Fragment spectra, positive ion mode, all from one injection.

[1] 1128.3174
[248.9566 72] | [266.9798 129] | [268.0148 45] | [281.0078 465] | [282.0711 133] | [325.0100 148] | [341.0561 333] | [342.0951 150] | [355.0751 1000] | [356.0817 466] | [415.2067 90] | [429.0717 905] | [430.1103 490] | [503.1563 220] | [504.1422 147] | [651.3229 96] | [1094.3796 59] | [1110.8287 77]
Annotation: Likely siloxane background ion. A better scan would help confirm this. Confidence 0.93. tR 1549 s.

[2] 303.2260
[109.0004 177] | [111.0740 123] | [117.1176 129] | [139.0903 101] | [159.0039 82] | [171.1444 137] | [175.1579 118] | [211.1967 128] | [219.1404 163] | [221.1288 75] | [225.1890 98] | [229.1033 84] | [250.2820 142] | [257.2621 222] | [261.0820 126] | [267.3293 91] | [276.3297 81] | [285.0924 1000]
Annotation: Best ion formula, uncertain: C13H32N2NaO4+. Another ion of the same compound would help confirm this. Much of the strong signal is not assigned to this ion. tR 1555 s.

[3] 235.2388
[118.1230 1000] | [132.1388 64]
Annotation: The ion is C12H31N2O2+. A better scan would help confirm this. Confidence 0.91. tR 1587 s.
Peaks:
118.1230 C6H16NO+ (loss of C6H15NO)
132.1388 C7H18NO+ (loss of C5H13NO)

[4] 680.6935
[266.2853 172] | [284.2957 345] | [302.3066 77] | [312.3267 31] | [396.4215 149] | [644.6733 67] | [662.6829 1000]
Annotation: Probably Cer 44:0;O2, C44H89NO3, as [M+H]+. Confidence 0.71. tR 1593 s.
Peaks:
266.2853 C18H36N+
284.2957 C18H38NO+
302.3066 C18H40NO2+
396.4215 C26H54NO+
644.6733 C44H86NO+ (loss of 2 H2O)
662.6829 C44H88NO2+ (loss of H2O)

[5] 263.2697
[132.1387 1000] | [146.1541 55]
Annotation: Best ion formula, uncertain: C14H35N2O2+. Confidence 0.65. tR 1568 s.
Peaks:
132.1387 C7H18NO+ (loss of C7H17NO)
146.1541 C8H20NO+ (loss of C6H15NO)

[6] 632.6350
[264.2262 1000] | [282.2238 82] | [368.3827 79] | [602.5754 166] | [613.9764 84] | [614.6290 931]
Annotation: The ion is C42H82NO2+. A better scan would help confirm this. Much of the strong signal is not assigned to this ion. tR 1544 s.

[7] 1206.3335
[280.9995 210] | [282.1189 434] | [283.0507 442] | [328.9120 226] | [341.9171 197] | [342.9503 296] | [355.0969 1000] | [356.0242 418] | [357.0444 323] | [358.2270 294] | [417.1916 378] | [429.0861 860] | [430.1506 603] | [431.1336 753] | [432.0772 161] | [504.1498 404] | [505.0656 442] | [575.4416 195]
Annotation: Likely siloxane background ion. A better scan would help confirm this. Confidence 0.93. tR 1562 s.

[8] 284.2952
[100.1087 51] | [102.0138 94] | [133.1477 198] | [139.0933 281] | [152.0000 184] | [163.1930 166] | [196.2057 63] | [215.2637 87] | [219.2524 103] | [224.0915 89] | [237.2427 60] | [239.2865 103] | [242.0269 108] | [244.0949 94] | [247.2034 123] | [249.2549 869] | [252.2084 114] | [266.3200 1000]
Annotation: Best ion formula, uncertain: C18H38NO+. Much of the strong signal is not assigned to this ion. tR 1591 s.

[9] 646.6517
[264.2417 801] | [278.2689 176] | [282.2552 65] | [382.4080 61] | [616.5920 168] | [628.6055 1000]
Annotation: The ion is C43H84NO2+. A better scan would help confirm this. Much of the strong signal is not assigned to this ion. tR 1557 s.

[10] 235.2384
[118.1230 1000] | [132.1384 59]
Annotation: Best ion formula, uncertain: C12H31N2O2+. Confidence 0.76. tR 1566 s.
Peaks:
118.1230 C6H16NO+ (loss of C6H15NO)
132.1384 C7H18NO+ (loss of C5H13NO)

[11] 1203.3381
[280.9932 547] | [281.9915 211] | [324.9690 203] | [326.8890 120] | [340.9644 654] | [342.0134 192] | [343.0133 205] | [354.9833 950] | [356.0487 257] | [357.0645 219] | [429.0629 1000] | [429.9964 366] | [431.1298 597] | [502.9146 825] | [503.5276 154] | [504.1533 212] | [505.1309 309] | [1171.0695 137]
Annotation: Likely siloxane background ion. A better scan would help confirm this. Confidence 0.93. tR 1559 s.

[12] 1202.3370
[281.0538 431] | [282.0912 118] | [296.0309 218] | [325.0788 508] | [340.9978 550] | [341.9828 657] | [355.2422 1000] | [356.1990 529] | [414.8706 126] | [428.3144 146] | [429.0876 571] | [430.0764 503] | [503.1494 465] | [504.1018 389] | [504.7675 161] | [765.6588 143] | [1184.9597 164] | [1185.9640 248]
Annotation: Likely siloxane background ion. A better scan would help confirm this. Confidence 0.93. tR 1570 s.

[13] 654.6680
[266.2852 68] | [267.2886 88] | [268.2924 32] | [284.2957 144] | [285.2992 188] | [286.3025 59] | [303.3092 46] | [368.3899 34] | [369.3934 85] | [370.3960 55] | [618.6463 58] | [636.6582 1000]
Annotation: The ion is C42H86NO3+. What was isolated is the M+2 isotope of that ion. tR 1551 s.

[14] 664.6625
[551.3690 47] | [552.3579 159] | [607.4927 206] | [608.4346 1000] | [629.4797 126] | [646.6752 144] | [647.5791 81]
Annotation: The ion is C43H86NO3+. A better scan would help confirm this. Much of the strong signal is not assigned to this ion. tR 1556 s.

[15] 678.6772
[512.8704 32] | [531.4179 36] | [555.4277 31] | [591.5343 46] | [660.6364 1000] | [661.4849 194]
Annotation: Best ion formula, uncertain: C44H88NO3+. A better scan would help confirm this. tR 1578 s.

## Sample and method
Organism or sample type: Homo sapiens
Acquired on: LTQ Orbitrap Velos
Sample metadata: treatment: SARS-CoV-2 infection (USA-WA1/2020); material: cells; strain: HEK293T-ACE2
Title: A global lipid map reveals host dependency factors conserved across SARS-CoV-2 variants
